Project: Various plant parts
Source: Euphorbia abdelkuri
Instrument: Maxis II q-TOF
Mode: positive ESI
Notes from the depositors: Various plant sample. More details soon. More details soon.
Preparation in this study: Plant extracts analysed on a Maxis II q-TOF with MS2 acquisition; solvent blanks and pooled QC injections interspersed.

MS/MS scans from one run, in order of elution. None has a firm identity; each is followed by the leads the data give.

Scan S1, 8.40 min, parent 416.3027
153.055 / 999 [C8H9O3+]
154.057 / 93
171.065 / 340 [C8H11O4+]
227.128 / 934 [C12H19O4+]
228.131 / 136
283.188 / 350 [C16H27O4+]
284.193 / 95
339.252 / 211 [C20H35O4+ loss of C2H7NO2]
399.271 / 59 [C22H39O6+ loss of NH3]
Annotation: C22H42NO6+; most likely C22H38O6 as [M+NH4]+. No structure assigned.

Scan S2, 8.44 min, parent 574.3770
175.073 / 45 [C11H11O2+]
187.075 / 44 [C12H11O2+]
201.090 / 54 [C13H13O2+]
211.110 / 63 [C15H15O+]
225.127 / 85 [C16H17O+]
227.109 / 49 [C15H15O2+]
237.127 / 77 [C17H17O+]
239.105 / 44 [C16H15O2+]
239.141 / 61 [C17H19O+]
239.178 / 70 [C18H23+]
249.162 / 53 [C19H21+]
253.121 / 67 [C17H17O2+]
267.173 / 310 [C19H23O+]
268.176 / 71
277.156 / 123 [C20H21O+]
285.184 / 50 [C19H25O2+]
295.169 / 999
296.171 / 185
313.179 / 277 [C20H25O3+]
314.183 / 60
355.189 / 96 [C22H27O4+]
373.200 / 46 [C22H29O5+]
Annotation: C33H52NO7+; most likely C33H48O7 as [M+NH4]+. No structure assigned. A better scan would help confirm this.

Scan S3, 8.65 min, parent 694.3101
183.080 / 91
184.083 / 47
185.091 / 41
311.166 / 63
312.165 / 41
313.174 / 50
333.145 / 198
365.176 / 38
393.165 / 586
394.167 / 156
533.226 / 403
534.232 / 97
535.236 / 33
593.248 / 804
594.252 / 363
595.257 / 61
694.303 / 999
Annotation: Candidate ion formulas, none certain: C34H48NO14+ (97% of fragment height).

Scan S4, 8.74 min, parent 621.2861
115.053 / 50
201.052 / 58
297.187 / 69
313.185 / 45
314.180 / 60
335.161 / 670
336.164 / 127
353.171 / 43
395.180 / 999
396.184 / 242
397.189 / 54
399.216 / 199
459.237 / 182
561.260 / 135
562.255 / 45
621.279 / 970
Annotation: Neutral losses: C2H4O2 to 561.260, C6H10O5 to 459.237.

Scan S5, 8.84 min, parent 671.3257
83.050 / 93 [C5H7O+]
115.052 / 64 [C9H7+]
155.085 / 282 [C12H11+]
156.088 / 52
183.080 / 999 [C13H11O+]
184.084 / 143
207.117 / 58 [C16H15+]
209.097 / 60 [C15H13O+]
235.148 / 85 [C18H19+]
247.146 / 53 [C19H19+]
249.163 / 188 [C19H21+]
265.158 / 104 [C19H21O+]
277.158 / 326 [C20H21O+]
293.151 / 266 [C20H21O2+]
295.168 / 136
311.161 / 358 [C20H23O3+]
312.166 / 68
337.180 / 82 [C22H25O3+]
377.211 / 95 [C25H29O3+]
537.263 / 56 [C35H37O5+]
637.310 / 199
638.302 / 53
Annotation: Best ion formula, uncertain: C40H47O9+. Another ion of the same compound would help confirm this.

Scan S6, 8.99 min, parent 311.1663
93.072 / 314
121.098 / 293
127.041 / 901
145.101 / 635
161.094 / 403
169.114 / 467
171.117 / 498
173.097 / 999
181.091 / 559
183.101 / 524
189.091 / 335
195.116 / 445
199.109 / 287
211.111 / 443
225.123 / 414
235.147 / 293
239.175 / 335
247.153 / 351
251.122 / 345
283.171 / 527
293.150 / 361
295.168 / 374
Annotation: Best ion formula, uncertain: C20H23O3+. Much of the strong signal is not assigned to this ion.

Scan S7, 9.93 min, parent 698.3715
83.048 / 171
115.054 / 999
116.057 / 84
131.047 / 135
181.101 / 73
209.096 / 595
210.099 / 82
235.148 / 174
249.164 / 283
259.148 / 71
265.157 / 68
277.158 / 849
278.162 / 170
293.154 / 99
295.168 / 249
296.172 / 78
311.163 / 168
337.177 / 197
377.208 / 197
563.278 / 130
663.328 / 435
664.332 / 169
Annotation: Neutral losses: H2O + NH3 to 663.328. Candidate ion formulas, none certain: C35H56NO13+ (97% of fragment height).

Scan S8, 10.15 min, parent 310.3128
93.069 / 161 [C7H9+]
95.085 / 88 [C7H11+]
97.104 / 98
100.074 / 220 [C5H10NO+]
109.099 / 82
111.084 / 100
111.115 / 145 [C8H15+]
114.091 / 170 [C6H12NO+]
121.100 / 128 [C9H13+]
123.118 / 104 [C9H15+]
135.116 / 222 [C10H15+]
149.061 / 87
149.134 / 129
156.141 / 105
163.147 / 171 [C12H19+]
170.152 / 90 [C10H20NO+]
182.088 / 81
184.174 / 90
240.228 / 82
275.271 / 281 [C20H35+ loss of H2O + NH3]
293.285 / 356 [C20H37O+ loss of NH3]
310.310 / 999 [C20H40NO+ precursor]
Annotation: Probably FA 20:1 amide, C20H39NO, as [M+H]+.

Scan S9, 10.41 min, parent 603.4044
133.060 / 247 [C4H9N2O3+]
147.118 / 115 [C11H15+]
166.062 / 127
171.078 / 141 [C7H11N2O3+]
173.058 / 148 [C11H9O2+]
175.080 / 265
175.107 / 168 [C7H15N2O3+]
197.097 / 153 [C14H13O+]
224.120 / 131
225.128 / 158 [C16H17O+]
227.104 / 208
237.127 / 160 [C17H17O+]
265.153 / 242 [C14H21N2O3+]
267.173 / 397
268.175 / 260 [C11H26NO6+]
277.160 / 207 [C20H21O+]
278.152 / 120 [C19H20NO+]
295.168 / 999
295.216 / 122 [C20H27N2+]
296.172 / 301
313.178 / 806
603.410 / 350
Annotation: Best ion formula, uncertain: C34H55N2O7+. Another ion of the same compound would help confirm this.

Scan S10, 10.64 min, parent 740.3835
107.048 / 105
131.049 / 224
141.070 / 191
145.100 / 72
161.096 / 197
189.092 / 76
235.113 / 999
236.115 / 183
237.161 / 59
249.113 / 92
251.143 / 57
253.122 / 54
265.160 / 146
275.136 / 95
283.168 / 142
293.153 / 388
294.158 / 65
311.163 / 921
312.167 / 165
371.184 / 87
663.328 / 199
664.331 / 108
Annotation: Candidate ion formulas, none certain: C37H58NO14+ (100% of fragment height).

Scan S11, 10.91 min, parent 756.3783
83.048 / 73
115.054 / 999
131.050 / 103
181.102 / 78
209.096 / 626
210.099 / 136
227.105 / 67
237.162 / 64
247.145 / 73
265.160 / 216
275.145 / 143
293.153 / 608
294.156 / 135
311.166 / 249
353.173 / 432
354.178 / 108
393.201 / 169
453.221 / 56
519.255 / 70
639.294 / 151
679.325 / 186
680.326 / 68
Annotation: Candidate ion formulas, none certain: C37H58NO15+ (100% of fragment height).

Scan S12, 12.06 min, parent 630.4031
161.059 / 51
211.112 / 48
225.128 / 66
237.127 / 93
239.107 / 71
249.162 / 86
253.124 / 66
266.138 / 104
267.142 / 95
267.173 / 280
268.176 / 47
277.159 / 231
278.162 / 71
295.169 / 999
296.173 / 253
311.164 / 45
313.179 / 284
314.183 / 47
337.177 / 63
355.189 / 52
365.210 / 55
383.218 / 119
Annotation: Candidate ion formulas, none certain: C36H56NO8+ (100% of fragment height).

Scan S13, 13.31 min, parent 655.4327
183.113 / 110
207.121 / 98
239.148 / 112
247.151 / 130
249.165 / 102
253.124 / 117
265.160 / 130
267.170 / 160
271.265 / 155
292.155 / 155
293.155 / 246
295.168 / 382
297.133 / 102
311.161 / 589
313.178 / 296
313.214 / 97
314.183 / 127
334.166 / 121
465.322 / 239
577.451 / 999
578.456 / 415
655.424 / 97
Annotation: Candidate ion formulas, none certain: C36H64O8P+ (100% of fragment height).

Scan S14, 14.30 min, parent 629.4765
171.083 / 64
201.086 / 65 [C8H13N2O4+]
207.118 / 141 [C16H15+]
211.113 / 105 [C15H15O+]
249.118 / 73
253.126 / 103 [C10H21O7+]
265.157 / 64
267.171 / 213
277.103 / 127
277.152 / 98
285.180 / 108 [C14H25N2O4+]
295.117 / 713 [C15H19O6+]
295.170 / 518
296.164 / 75 [C19H22NO2+]
311.164 / 117 [C20H23O3+]
313.129 / 273 [C15H21O7+]
313.179 / 999
314.127 / 82
314.180 / 178
369.186 / 178
370.183 / 72
425.249 / 99
Annotation: Best ion formula, uncertain: C34H65N2O8+. Another ion of the same compound would help confirm this.

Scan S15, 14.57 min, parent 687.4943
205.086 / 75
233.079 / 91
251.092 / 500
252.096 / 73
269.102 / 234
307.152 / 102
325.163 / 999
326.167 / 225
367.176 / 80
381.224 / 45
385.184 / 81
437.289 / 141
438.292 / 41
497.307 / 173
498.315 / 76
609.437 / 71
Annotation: Candidate ion formulas, none certain: C38H72O8P+ (100% of fragment height).

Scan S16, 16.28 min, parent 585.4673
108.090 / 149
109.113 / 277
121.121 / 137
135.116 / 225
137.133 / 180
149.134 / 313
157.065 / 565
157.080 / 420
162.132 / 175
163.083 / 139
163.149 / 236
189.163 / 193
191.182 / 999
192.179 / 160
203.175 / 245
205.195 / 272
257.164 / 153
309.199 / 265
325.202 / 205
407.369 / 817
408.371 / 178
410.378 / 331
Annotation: Small ions: 163.149 C12H19+, 149.134 C11H17+, 137.133 C10H17+.

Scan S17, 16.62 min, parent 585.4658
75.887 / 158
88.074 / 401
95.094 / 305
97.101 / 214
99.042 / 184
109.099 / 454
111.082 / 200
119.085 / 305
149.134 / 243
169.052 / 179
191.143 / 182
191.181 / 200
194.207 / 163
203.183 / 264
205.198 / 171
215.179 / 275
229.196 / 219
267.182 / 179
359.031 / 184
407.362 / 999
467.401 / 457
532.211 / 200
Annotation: Small ions: 149.134 C11H17+, 111.082 C7H11O+, 97.101 C7H13+, 88.074 C4H10NO+.

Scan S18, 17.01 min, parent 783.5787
95.083 / 184
109.100 / 172
123.118 / 195 [C9H15+]
151.076 / 135 [C9H11O2+]
203.176 / 127
217.196 / 176 [C16H25+]
231.140 / 134 [C15H19O2+]
267.177 / 309
277.154 / 202 [C18H22NaO+]
295.169 / 579
296.174 / 213
313.179 / 324
351.144 / 999
352.147 / 374
409.380 / 186
433.290 / 277
434.296 / 308
593.393 / 257
594.396 / 192
602.491 / 164
781.621 / 132
783.568 / 844 [C46H80NaO8+ precursor]
Annotation: Best ion formula, uncertain: C46H80NaO8+. Another ion of the same compound would help confirm this.

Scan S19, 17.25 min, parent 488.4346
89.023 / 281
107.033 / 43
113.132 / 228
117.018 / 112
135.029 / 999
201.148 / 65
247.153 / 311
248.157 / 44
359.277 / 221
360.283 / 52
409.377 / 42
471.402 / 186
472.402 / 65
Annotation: Small ions: 113.132 C8H17+, 89.023 C3H5O3+.

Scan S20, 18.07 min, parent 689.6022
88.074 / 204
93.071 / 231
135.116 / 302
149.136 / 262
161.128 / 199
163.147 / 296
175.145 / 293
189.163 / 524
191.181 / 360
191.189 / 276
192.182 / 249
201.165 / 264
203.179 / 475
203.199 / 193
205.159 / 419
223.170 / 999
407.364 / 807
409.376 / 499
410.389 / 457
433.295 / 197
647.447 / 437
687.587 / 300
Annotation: Small ions: 93.071 C7H9+, 88.074 C4H10NO+.

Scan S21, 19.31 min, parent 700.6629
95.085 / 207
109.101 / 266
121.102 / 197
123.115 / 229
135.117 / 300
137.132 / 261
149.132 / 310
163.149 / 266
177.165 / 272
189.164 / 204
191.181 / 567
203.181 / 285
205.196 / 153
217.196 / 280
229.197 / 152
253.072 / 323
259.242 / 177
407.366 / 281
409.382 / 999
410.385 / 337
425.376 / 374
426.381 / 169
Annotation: Small ions: 163.149 C12H19+, 135.117 C10H15+, 121.102 C9H13+.
